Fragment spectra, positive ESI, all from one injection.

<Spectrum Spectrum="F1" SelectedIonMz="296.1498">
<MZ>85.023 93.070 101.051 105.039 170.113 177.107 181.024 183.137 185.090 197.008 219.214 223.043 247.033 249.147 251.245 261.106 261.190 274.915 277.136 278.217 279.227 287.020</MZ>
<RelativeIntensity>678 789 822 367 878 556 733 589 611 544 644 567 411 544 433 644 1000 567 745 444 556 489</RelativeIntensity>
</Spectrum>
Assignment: Neutral losses: C8H13NO5 to 93.070. Low-mass fragments fit 93.070 C7H9+. Retention time: 173 s.

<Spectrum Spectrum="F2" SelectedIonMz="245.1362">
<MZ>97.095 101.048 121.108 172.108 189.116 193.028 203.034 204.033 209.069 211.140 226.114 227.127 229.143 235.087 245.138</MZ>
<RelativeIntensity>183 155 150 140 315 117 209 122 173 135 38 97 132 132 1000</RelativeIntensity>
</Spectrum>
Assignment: Ion formula probably C12H21O5+. A better scan would help confirm this. Retention time: 174 s.

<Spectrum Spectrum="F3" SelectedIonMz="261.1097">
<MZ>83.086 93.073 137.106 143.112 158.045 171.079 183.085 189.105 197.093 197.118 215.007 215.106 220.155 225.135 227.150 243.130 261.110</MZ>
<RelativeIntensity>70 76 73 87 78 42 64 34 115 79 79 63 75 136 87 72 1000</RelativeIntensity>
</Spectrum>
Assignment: Ion formula C13H18NaO4+; adduct and structure open. Another ion of the same compound would help confirm this. Retention time: 176 s.

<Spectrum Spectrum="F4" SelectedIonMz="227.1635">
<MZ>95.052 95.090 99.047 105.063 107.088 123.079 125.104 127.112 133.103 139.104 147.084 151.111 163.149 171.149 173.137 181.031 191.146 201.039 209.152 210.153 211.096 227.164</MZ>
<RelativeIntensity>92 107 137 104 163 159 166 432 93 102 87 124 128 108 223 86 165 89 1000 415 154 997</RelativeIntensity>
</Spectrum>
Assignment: Ion formula probably C13H23O3+. Retention time: 177 s.

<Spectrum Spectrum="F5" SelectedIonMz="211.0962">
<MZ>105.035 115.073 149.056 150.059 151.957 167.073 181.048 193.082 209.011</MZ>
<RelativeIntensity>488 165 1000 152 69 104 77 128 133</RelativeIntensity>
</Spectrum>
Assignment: Ion formula C11H15O4+; adduct and structure open. A better scan would help confirm this. Some main peaks are unassigned, so the spectrum may be mixed. Retention time: 179 s.

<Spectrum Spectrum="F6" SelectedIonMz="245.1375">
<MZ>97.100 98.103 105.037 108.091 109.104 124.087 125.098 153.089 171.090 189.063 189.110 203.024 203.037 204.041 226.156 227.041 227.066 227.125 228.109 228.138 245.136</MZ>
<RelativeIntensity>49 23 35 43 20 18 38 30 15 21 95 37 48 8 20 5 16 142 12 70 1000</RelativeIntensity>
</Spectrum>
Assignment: Ion formula probably C12H21O5+. Retention time: 179 s.

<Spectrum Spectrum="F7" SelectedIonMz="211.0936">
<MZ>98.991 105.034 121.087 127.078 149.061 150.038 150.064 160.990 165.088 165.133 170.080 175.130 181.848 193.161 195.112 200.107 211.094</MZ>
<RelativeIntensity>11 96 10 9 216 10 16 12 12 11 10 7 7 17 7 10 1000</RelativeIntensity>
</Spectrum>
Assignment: [M+H]+ of C11H14O4, probably 2-(2-Hydroxyethoxy)ethyl benzoate, O=C(OCCOCCO)c1ccccc1. Likely class: Benzene and substituted derivatives. A better scan would help confirm this. Retention time: 186 s.
Peak assignments: m/z 105.034 C7H5O+ benzoyl; m/z 149.061 C9H9O2+ (piece *CCOC(=O)c1ccccc1); m/z 211.094 precursor
Structure candidates for C11H14O4 [M+H]+, most likely first: 76% 2-(2-Hydroxyethoxy)ethyl benzoate, O=C(OCCOCCO)c1ccccc1; 24% other

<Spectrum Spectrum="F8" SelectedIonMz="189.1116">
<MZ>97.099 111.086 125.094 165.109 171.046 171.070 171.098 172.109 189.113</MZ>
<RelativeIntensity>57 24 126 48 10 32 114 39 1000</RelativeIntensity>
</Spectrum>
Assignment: Ion formula C9H17O4+; adduct and structure open. A better scan would help confirm this. Retention time: 187 s.

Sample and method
Source given for the study: environmental samples
Mass spectrometer: maXis
Sample metadata: method: reverse phase C18, positive ESI, maXis II; material: soil swab near human cadaver; setting: temperate forest facility; treatment: cadaver decomposition
Dataset: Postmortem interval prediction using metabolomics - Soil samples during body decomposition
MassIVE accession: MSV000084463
